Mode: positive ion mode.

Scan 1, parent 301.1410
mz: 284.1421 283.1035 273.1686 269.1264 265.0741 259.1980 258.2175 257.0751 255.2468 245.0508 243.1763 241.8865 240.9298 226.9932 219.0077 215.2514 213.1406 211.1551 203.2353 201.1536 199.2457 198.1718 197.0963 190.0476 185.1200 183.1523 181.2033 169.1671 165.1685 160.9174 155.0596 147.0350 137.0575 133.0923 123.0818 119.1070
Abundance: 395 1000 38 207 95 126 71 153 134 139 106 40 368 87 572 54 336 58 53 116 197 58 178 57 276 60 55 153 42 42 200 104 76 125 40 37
Tentative composition C16H22NaO4+. A better scan would help confirm this. Much of the strong signal is not assigned to this ion. Eluted at 2.7 min.

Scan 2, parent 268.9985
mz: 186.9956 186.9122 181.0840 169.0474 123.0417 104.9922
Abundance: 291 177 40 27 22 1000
Likely salt cluster ion: C6H9O6Na4+. A better scan would help confirm this. (p = 0.95). Eluted at 2.7 min.

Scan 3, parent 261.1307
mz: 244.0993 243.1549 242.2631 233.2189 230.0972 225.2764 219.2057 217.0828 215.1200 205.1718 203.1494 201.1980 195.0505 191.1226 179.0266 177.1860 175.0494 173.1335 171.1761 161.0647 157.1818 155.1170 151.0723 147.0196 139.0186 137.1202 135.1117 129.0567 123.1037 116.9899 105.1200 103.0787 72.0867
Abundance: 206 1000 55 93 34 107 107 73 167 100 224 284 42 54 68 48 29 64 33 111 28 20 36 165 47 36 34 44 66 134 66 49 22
Tentative composition C10H22NaO6+. Another ion of the same compound would help confirm this. Much of the strong signal is not assigned to this ion. Eluted at 2.8 min.

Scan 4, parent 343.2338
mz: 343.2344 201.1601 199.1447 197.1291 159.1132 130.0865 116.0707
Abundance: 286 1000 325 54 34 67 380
By mass alone: 130.0865 C6H12NO2+, 116.0707 C5H10NO2+. Ranked ion formulas (unconfirmed): C16H31N4O4+ 0.68. Top candidate: [M+H]+ of C16H30N4O4. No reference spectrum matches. Eluted at 2.8 min.

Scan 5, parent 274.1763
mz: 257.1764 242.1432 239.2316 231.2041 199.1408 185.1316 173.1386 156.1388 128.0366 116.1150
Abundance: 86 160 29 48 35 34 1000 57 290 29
Tentative composition C12H24N3O4+. A better scan would help confirm this. Eluted at 2.8 min.

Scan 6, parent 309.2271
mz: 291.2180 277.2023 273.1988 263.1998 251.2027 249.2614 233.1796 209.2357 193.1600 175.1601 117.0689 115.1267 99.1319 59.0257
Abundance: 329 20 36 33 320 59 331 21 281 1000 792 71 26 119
Precursor loses H2O to 291.2180. The ion is C15H33O6+. A better scan would help confirm this. Much of the strong signal is not assigned to this ion. Eluted at 3.0 min.

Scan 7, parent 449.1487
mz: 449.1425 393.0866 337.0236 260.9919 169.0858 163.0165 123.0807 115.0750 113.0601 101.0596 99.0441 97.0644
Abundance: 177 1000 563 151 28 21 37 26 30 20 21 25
Precursor loses C4H8 to 393.0866. Ranked ion formulas (unconfirmed): C20H25N4O6S+ 0.23. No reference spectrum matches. Eluted at 3.1 min.

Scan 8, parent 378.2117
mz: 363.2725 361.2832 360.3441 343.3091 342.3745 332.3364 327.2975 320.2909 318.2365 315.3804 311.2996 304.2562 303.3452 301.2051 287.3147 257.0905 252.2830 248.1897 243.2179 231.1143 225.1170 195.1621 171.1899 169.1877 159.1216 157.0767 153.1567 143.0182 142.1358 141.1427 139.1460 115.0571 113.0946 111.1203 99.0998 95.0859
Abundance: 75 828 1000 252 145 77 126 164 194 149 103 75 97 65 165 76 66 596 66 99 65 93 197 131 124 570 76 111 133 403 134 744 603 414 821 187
By mass alone: 157.0767 C10H9N2+, 95.0859 C7H11+. No formula scored well. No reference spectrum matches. Eluted at 3.2 min.

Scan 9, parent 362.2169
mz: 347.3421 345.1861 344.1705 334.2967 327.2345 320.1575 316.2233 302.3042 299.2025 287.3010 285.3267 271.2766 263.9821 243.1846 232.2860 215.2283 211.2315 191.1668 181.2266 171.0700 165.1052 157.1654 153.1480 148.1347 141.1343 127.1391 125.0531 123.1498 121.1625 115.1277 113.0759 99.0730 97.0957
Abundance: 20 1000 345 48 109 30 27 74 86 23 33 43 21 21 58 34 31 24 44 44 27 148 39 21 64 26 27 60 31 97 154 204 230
The ion is C17H32NO7+. A better scan would help confirm this. Much of the strong signal is not assigned to this ion. Eluted at 3.2 min.

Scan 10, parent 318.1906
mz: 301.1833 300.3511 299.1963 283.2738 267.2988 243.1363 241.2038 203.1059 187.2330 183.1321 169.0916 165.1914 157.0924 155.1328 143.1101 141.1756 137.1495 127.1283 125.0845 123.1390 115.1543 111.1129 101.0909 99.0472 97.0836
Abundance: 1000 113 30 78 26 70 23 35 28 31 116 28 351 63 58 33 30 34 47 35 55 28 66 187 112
The ion is C15H28NO6+. A better scan would help confirm this. Much of the strong signal is not assigned to this ion. Eluted at 3.3 min.

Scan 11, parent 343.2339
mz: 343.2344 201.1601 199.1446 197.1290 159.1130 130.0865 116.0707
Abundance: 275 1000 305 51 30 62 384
By mass alone: 130.0865 C6H12NO2+, 116.0707 C5H10NO2+. Ranked ion formulas (unconfirmed): C16H31N4O4+ 0.50. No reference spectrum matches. Eluted at 3.3 min.

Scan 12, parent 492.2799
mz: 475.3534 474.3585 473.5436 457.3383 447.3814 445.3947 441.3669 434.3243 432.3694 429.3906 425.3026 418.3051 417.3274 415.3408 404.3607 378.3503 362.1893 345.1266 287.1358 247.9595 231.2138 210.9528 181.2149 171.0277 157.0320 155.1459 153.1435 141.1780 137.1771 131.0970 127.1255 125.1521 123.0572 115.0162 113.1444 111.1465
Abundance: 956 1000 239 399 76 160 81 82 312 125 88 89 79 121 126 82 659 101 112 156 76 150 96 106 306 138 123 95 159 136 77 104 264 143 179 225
The ion is C23H42NO10+. A better scan would help confirm this. Much of the strong signal is not assigned to this ion. Eluted at 3.3 min.

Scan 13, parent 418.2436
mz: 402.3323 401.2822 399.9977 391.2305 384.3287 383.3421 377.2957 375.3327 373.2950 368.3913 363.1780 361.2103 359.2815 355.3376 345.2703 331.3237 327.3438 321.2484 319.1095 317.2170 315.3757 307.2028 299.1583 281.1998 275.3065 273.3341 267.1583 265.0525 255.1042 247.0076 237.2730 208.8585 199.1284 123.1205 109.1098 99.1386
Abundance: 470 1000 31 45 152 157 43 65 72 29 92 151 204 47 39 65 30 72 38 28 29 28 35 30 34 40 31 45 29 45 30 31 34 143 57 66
Tentative composition C20H36NO8+. A better scan would help confirm this. Much of the strong signal is not assigned to this ion. Eluted at 3.4 min.

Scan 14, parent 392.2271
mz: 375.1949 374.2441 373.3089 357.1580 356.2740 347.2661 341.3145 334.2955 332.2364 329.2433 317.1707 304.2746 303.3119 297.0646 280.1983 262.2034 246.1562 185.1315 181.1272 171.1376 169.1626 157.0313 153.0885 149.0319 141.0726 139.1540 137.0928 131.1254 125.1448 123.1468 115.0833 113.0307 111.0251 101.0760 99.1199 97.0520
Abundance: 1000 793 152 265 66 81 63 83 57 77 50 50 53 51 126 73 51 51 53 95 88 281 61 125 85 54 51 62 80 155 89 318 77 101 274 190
Tentative composition C18H34NO8+. A better scan would help confirm this. Much of the strong signal is not assigned to this ion. Eluted at 3.4 min.

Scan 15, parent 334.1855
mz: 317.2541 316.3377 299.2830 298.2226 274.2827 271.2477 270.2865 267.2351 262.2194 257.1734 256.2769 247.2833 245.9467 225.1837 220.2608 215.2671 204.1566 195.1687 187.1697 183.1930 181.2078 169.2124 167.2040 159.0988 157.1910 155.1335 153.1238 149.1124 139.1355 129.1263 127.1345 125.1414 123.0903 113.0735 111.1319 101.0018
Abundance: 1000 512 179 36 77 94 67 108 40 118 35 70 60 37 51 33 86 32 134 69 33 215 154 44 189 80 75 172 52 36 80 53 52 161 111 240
The ion is C15H28NO7+. A better scan would help confirm this. Much of the strong signal is not assigned to this ion. Eluted at 3.6 min.

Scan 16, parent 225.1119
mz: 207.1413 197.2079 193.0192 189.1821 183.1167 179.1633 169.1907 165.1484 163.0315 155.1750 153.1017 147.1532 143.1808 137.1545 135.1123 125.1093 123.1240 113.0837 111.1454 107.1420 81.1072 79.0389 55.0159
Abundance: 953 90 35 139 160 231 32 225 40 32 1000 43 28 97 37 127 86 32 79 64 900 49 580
The ion is C12H17O4+. A better scan would help confirm this. Much of the strong signal is not assigned to this ion. Eluted at 3.7 min.

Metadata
Sample origin: Homo sapiens
MS platform: LTQ Orbitrap Velos
Study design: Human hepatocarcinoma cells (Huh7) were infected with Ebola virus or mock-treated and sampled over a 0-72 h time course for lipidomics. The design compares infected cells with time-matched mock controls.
Sample: method: lipidomics LC-MS/MS positive mode, LTQ Orbitrap Velos; treatment: Ebola virus infection; extract: chloroform/methanol lipid phase (MPLEx); material: hepatocarcinoma cell line cells; time: 8 h
Project: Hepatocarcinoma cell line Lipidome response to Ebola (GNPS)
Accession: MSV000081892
